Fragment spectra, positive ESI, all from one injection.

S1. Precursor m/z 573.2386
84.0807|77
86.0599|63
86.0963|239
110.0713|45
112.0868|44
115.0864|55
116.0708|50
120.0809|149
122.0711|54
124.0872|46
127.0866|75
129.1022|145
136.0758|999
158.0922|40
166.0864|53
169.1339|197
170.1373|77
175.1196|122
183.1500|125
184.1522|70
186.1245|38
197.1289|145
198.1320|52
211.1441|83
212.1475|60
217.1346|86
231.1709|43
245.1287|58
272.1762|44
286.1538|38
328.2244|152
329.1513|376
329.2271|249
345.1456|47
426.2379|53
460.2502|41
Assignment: By mass alone: 169.1339 C9H17N2O+, 136.0758 C8H10NO+, 129.1022 C6H13N2O+, 127.0866 C6H11N2O+, 122.0711 C6H8N3+, 120.0809 C8H10N+, 116.0708 C5H10NO2+, 115.0864 C5H11N2O+, 86.0963 C5H12N+, 86.0599 C4H8NO+, 84.0807 C5H10N+. Often a marker: 136.0758 (tyrosine immonium), 86.0963 (leucine or isoleucine immonium); isomers are possible. Formula candidates: C28H37N4O7S+ (85% of fragment height). tR 3.4 min.

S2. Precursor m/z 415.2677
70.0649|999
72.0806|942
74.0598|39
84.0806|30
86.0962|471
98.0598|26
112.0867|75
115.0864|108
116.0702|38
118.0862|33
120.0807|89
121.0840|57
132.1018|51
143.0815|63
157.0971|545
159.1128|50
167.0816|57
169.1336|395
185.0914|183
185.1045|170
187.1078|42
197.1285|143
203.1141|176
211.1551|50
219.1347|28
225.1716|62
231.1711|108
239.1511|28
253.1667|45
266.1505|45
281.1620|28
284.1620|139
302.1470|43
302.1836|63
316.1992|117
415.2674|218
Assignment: By mass alone: 169.1336 C9H17N2O+, 167.0816 C8H11N2O2+, 159.1128 C7H15N2O2+, 157.0971 C7H13N2O2+, 143.0815 C6H11N2O2+, 132.1018 C6H14NO2+, 120.0807 C8H10N+, 115.0864 C5H11N2O+, 112.0867 C5H10N3+, 86.0962 C5H12N+, 72.0806 C4H10N+, 70.0649 C4H8N+. Often a marker: 86.0962 (leucine or isoleucine immonium), 70.0649 (proline immonium); isomers are possible. Formula candidates: C18H35N6O5+ (97% of fragment height). tR 3.4 min.

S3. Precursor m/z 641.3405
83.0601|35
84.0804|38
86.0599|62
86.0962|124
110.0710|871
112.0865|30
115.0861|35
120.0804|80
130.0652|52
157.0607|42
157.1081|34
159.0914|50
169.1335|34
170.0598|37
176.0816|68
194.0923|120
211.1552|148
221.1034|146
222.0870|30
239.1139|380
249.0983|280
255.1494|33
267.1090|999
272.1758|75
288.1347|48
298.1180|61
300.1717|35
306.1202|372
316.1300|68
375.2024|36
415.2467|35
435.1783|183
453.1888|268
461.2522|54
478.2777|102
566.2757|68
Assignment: Best ion formula, uncertain: C29H46N8NaO7+. Another ion of the same compound would help confirm this. Confidence 0.72. tR 3.4 min.
Assigned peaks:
  86.0599 = C4H8NO+
  86.0962 = C5H12N+
  110.0710 = C5H8N3+
  120.0804 = C8H10N+
  130.0652 = C9H8N+
  157.0607 = C6H9N2O3+
  159.0914 = C10H11N2+
  176.0816 = C9H10N3O+
  194.0923 = C9H12N3O2+
  211.1552 = C10H19N4O+
  221.1034 = C10H13N4O2+
  239.1139 = C10H15N4O3+
  249.0983 = C11H13N4O3+
  267.1090 = C11H15N4O4+
  272.1758 = C16H22N3O+
  288.1347 = C15H18N3O3+
  298.1180 = C16H16N3O3+
  306.1202 = C13H16N5O4+

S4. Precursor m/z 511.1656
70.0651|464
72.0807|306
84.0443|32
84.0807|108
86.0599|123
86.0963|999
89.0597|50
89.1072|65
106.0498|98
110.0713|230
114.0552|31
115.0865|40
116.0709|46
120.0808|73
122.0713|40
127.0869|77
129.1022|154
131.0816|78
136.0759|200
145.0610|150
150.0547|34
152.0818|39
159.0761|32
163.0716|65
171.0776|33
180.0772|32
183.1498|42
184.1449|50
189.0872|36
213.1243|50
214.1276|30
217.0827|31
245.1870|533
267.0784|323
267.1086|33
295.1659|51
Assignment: By mass alone: 145.0610 C5H9N2O3+, 136.0759 C8H10NO+, 131.0816 C5H11N2O2+, 129.1022 C6H13N2O+, 127.0869 C6H11N2O+, 120.0808 C8H10N+, 110.0713 C5H8N3+, 106.0498 C3H8NO3+, 89.1072 C4H13N2+, 86.0963 C5H12N+, 86.0599 C4H8NO+, 84.0807 C5H10N+, 72.0807 C4H10N+, 70.0651 C4H8N+. Often a marker: 136.0759 (tyrosine immonium), 110.0713 (histidine immonium), 86.0963 (leucine or isoleucine immonium); isomers are possible. Formula candidates: C25H27N4O6S+ (100% of fragment height). tR 3.4 min.

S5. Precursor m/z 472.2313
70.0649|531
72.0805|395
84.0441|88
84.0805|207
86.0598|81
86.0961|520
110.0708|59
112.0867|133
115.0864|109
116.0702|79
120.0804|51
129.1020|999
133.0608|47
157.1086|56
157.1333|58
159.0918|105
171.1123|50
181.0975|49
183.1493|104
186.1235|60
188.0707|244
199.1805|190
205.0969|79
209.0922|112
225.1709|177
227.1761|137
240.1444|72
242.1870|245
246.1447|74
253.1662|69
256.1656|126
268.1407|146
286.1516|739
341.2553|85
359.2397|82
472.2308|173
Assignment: By mass alone: 159.0918 C10H11N2+, 157.1333 C8H17N2O+, 157.1086 C6H13N4O+, 129.1020 C6H13N2O+, 120.0804 C8H10N+, 116.0702 C5H10NO2+, 115.0864 C5H11N2O+, 112.0867 C5H10N3+, 110.0708 C5H8N3+, 86.0961 C5H12N+, 86.0598 C4H8NO+, 84.0805 C5H10N+, 84.0441 C4H6NO+, 72.0805 C4H10N+, 70.0649 C4H8N+. Often a marker: 86.0961 (leucine or isoleucine immonium), 84.0805 (lysine or pipecolate immonium), 70.0649 (proline immonium); isomers are possible. tR 3.4 min.

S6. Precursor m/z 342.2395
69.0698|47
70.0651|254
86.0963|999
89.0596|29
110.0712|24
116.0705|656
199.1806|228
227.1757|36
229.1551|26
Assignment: Tentatively Ile-Ile-Pro, CCC(C)C(N)C(=O)NC(C(=O)N1CCCC1C(=O)O)C(C)CC or a related isomer (C17H31N3O4, [M+H]+). Likely class: Carboxylic acids and derivatives. Confidence 0.53. tR 3.4 min.
Chance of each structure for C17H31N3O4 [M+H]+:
  0.25 Ile-Ile-Pro, CCC(C)C(N)C(=O)NC(C(=O)N1CCCC1C(=O)O)C(C)CC
  0.08 Ile-Leu-Pro, CCC(C)C(N)C(=O)NC(CC(C)C)C(=O)N1CCCC1C(=O)O
  0.05 Leu-Ile-Pro, CCC(C)C(NC(=O)C(N)CC(C)C)C(=O)N1CCCC1C(=O)O
  0.05 Leu-Leu-Pro, CC(C)CC(N)C(=O)NC(CC(C)C)C(=O)N1CCCC1C(=O)O
  0.57 other
Assigned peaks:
  69.0698 = C5H9+
  70.0651 = C4H8N+
  86.0963 = C5H12N+
  116.0705 = C5H10NO2+
  199.1806 = C11H23N2O+

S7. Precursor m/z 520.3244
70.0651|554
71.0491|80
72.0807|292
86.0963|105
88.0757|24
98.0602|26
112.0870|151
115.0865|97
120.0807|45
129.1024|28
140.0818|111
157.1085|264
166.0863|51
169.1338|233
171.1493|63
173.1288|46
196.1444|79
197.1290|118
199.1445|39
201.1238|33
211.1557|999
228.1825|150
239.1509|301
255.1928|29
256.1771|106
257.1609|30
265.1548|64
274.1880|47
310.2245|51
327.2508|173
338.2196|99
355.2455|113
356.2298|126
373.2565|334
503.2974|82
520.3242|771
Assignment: Likely formula C23H43N7O5 ([M+Na]+, ion C23H43N7NaO5+). Likely class: Polypeptides. Another ion of the same compound would help confirm this. Confidence 0.87. tR 3.5 min.
Assigned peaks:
  70.0651 = C4H8N+
  71.0491 = C4H7O+
  72.0807 = C4H10N+
  86.0963 = C5H12N+
  112.0870 = C5H10N3+
  115.0865 = C5H11N2O+
  120.0807 = C8H10N+
  140.0818 = C6H10N3O+
  157.1085 = C6H13N4O+
  166.0863 = C9H12NO2+
  169.1338 = C9H17N2O+
  171.1493 = C9H19N2O+
  173.1288 = C8H17N2O2+
  196.1444 = C10H18N3O+
  197.1290 = C10H17N2O2+
  211.1557 = C10H19N4O+
  228.1825 = C10H22N5O+
  239.1509 = C11H19N4O2+
  256.1771 = C11H22N5O2+
  265.1548 = C14H21N2O3+
  274.1880 = C11H24N5O3+
  503.2974 = C23H40N6NaO5+ loss of NH3
  520.3242 = precursor

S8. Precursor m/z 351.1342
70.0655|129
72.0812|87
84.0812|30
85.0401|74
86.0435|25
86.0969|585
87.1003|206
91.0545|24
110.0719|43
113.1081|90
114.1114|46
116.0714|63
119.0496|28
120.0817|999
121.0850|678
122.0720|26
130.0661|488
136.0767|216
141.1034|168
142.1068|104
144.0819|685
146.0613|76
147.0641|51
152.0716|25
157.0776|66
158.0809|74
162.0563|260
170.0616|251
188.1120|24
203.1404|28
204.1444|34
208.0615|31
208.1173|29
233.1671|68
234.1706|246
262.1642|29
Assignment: Best ion formula, uncertain: C20H19N2O4+. Possibly formed in the source. tR 3.5 min.

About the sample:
Species: Burkholderia
MS platform: Orbitrap ID-X
Extract: XAD resin
Method: Orbitrap ID-X LC-MS/MS
Genotype: empty vector control
Title: Non-targeted LC-MS/MS of culture extract of heterologous lasso peptide production strains
